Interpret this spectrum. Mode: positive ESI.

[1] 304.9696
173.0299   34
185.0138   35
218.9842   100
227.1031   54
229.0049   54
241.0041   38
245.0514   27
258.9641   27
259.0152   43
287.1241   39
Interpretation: Neutral losses: CH2O2 to 258.9641. RT 0.3 min.

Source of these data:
Sample origin: Homo sapiens
Mass spectrometer: Q Exactive
Study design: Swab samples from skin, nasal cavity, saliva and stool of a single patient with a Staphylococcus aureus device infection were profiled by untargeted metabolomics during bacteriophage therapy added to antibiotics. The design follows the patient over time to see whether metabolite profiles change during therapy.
Clinical group: Staphylococcus aureus device infection
Method: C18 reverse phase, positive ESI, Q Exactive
Treatment: bacteriophage therapy with antibiotics
Extract: ethanol-water (9:1)
Material: feces swab
Time: day 5
Title: Bacteriophage
